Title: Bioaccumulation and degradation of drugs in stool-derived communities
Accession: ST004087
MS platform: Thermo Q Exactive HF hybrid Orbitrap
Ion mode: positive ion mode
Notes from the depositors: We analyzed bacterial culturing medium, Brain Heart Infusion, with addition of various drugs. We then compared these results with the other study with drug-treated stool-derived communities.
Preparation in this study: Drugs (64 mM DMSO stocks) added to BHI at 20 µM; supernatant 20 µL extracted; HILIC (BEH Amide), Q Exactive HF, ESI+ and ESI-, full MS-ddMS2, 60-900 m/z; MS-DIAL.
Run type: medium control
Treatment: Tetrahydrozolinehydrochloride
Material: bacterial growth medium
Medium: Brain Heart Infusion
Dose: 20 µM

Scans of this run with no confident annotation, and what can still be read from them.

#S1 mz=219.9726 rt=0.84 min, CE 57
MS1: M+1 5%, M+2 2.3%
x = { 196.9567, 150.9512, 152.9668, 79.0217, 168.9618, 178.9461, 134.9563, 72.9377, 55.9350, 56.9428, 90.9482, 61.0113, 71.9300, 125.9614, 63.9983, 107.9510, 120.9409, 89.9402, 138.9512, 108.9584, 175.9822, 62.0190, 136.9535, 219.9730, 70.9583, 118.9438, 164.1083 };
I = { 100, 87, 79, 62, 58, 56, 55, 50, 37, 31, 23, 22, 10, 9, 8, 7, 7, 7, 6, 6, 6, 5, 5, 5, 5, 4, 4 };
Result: Likely inorganic or metal-containing ion. Estimated probability 0.80.

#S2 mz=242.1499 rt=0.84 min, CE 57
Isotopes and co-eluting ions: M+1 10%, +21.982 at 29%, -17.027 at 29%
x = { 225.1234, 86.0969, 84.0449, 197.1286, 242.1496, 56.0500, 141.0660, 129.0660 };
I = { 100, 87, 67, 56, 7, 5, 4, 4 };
assignment = ["C11H17N2O3+ (NH3 lost)", "C5H12N+", "C4H6NO+", "C10H17N2O2+ (CH3NO lost)", "precursor", "C3H6N+", "C6H9N2O2+", ""]
Result: Tentatively CC(C)CC1NC(=O)C(CCC(N)=O)NC1=O or a related isomer (C11H19N3O3, [M+H]+). Estimated probability 0.63.
Chance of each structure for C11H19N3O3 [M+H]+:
CC(C)CC1NC(=O)C(CCC(N)=O)NC1=O 0.63
3-(5-butan-2-yl-3,6-dioxopiperazin-2-yl)propanamide, CCC(C)C1NC(=O)C(CCC(N)=O)NC1=O (in silico) 0.03
something else 0.34

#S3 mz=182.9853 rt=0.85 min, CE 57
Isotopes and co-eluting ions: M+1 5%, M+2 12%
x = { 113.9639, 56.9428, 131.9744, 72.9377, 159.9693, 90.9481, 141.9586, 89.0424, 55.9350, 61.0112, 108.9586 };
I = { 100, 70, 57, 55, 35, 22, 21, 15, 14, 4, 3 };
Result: Likely inorganic or metal-containing ion. Estimated probability 0.80.

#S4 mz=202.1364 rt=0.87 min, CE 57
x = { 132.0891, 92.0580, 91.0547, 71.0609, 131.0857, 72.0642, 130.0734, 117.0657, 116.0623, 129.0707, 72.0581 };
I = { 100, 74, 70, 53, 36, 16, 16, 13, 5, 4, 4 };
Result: Fragments with one fitting formula: 131.0857 C10H11+, 71.0609 C3H7N2+. No formula scored well. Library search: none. The spectrum may be mixed.

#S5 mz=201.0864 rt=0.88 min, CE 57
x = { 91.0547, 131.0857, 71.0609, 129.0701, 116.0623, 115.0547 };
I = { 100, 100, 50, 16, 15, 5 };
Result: Fragments with one fitting formula: 71.0609 C3H7N2+. No formula scored well. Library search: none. The spectrum may be mixed.

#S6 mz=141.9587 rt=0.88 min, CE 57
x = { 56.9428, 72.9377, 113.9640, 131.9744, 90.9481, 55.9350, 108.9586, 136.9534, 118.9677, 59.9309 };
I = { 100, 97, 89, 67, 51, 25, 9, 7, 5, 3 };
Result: Likely inorganic or metal-containing ion. Estimated probability 0.80.

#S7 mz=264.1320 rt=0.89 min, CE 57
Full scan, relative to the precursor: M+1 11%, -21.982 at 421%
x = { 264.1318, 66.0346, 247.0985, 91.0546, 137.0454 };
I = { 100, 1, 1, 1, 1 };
assignment = ["precursor", "C4H4N+", "", "C7H7+", ""]
Result: Tentatively CC(C)CC1NC(=O)C(CCC(N)=O)NC1=O or a related isomer (C11H19N3O3, [M+Na]+). Another ion of the same compound would help confirm this. Estimated probability 0.59.

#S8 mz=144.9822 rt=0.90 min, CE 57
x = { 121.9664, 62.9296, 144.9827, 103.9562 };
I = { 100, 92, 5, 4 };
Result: Likely inorganic or metal-containing ion. Estimated probability 0.80.

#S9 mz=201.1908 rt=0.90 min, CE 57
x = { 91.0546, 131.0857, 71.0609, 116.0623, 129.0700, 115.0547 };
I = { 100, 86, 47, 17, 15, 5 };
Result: No formula scored well. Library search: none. The spectrum may be mixed.

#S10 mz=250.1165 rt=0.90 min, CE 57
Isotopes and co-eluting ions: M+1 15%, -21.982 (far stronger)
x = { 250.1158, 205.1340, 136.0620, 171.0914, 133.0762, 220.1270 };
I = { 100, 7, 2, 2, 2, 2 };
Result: Composition C10H17N3NaO3+; not identified further. Another ion of the same compound would help confirm this.

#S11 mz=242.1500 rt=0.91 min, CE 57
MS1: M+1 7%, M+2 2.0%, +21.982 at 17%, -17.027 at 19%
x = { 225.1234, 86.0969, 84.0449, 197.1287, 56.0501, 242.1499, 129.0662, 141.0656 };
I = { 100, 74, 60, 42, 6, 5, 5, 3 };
assignment = ["C11H17N2O3+ (NH3 lost)", "C5H12N+", "C4H6NO+", "C10H17N2O2+ (CH3NO lost)", "C3H6N+", "precursor", "C5H9N2O2+", ""]
Result: Tentatively CC(C)CC1NC(=O)C(CCC(N)=O)NC1=O or a related isomer (C11H19N3O3, [M+H]+). Estimated probability 0.64.
Chance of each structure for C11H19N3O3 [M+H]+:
CC(C)CC1NC(=O)C(CCC(N)=O)NC1=O 0.64
3-(5-butan-2-yl-3,6-dioxopiperazin-2-yl)propanamide, CCC(C)C1NC(=O)C(CCC(N)=O)NC1=O (in silico) 0.03
something else 0.33

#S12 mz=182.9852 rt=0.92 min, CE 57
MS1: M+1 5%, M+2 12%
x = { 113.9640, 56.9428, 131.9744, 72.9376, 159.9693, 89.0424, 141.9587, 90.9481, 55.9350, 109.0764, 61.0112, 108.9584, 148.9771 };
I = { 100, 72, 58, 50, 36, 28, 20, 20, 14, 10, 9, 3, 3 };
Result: Likely inorganic or metal-containing ion. Estimated probability 0.80.

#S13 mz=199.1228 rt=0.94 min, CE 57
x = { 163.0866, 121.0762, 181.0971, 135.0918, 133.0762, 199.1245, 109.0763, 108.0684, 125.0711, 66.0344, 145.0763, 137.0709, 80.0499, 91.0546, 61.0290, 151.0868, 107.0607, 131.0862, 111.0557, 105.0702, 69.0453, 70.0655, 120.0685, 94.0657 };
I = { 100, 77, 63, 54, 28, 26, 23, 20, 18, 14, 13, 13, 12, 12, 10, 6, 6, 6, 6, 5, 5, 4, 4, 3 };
assignment = ["", "C7H9N2+ (C6H6 lost)", "", "C8H11N2+ (C5H4 lost)", "C8H9N2+ (C5H6 lost)", "precursor", "C6H9N2+ (C7H6 lost)", "C6H8N2+•", "", "C4H4N+", "C9H9N2+ (C4H6 lost)", "", "C5H6N+", "C7H7+", "", "", "C6H7N2+ (C7H8 lost)", "C10H11+ (C3H4N2 lost)", "", "C8H9+ (C5H6N2 lost)", "C3H5N2+", "C4H8N+", "", ""]
Result: Composition C13H15N2+; not identified further. A better scan would help confirm this. Estimated probability 0.97. The spectrum may be mixed.
Chance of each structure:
1-[(3-methylphenyl)methyl]pyridin-1-ium-2-amine, Cc1cccc(C[n+]2ccccc2N)c1 as [M]+ 0.31
Cc1ccccc1C[n+]1ccccc1N as [M]+ (in silico) 0.05
1-[(3-methylphenyl)methyl]pyridin-4-imine, Cc1cccc(Cn2ccc(=N)cc2)c1 as [M]+ 0.03
something else 0.61

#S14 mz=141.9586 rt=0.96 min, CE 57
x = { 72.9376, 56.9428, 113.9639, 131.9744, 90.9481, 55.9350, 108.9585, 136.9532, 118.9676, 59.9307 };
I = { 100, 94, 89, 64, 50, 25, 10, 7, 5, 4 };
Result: Likely inorganic or metal-containing ion. Estimated probability 0.80.

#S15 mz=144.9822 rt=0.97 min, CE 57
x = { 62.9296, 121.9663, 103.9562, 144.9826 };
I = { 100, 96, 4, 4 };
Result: Likely inorganic or metal-containing ion. Estimated probability 0.80.

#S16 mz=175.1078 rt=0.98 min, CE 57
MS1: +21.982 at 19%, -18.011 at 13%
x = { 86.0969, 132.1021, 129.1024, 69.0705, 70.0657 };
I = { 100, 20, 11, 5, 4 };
assignment = ["C5H12N+ (C2H3NO3 lost)", "C6H14NO2+ (HNCO lost)", "C6H13N2O+ (CH2O2 lost)", "C5H9+", "C4H8N+"]
Result: Tentatively 2-(carbamoylamino)-3-methylpentanoic acid, CCC(C)C(NC(N)=O)C(=O)O or a related isomer (C7H14N2O3, [M+H]+). Class: Carboxylic acids and derivatives. Estimated probability 0.51.
Chance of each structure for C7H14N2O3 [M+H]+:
2-(carbamoylamino)-3-methylpentanoic acid, CCC(C)C(NC(N)=O)C(=O)O 0.40
CC(C)CC(NC(N)=O)C(=O)O 0.04
something else 0.56

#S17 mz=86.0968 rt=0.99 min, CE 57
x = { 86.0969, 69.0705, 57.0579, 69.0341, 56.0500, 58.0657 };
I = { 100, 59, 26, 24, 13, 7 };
assignment = ["precursor", "C5H9+ (NH3 lost)", "", "", "C3H6N+ (C2H6 lost)", "C3H8N+ (C2H4 lost)"]
Result: Tentative composition C5H12N+. Estimated probability 0.88.
Chance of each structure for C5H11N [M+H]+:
pent-1-en-2-amine, C=C(N)CCC 0.13
Piperidine, C1CCNCC1 0.09
3-methylbutan-2-imine, CC(=N)C(C)C 0.08
3-methylbut-1-en-1-amine, CC(C)C=CN 0.06
Cyclopentylamine, NC1CCCC1 0.03
something else 0.61

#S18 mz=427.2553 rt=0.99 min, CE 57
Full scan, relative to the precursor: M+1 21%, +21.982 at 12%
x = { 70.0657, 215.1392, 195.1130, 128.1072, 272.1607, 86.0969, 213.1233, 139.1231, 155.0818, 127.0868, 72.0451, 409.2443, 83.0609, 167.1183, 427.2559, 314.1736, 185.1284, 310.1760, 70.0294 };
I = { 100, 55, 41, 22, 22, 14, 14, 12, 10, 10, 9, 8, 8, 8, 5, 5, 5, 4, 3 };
assignment = ["C4H8N+", "C10H19N2O3+", "C10H15N2O2+", "C7H14NO+", "C12H22N3O4+", "C5H12N+", "C10H17N2O3+", "C8H15N2+", "C7H11N2O2+", "C6H11N2O+", "C3H6NO+", "", "C4H7N2+", "C9H15N2O+", "precursor", "", "C9H17N2O2+", "", ""]
Result: Likely formula C20H34N4O6 ([M+H]+, ion C20H35N4O6+). Estimated probability 0.89.
Chance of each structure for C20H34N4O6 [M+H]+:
CC(=O)NC(CC(C)C)C(=O)NCC(=O)N1CCCC1C(=O)NC(C(=O)O)C(C)C (in silico) 0.12
something else 0.88

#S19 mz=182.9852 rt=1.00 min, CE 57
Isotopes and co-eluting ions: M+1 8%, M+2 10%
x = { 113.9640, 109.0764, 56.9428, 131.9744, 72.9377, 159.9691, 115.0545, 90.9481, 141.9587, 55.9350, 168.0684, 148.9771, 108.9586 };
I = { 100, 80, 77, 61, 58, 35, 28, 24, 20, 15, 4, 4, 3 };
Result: Likely inorganic or metal-containing ion. Estimated probability 0.80.
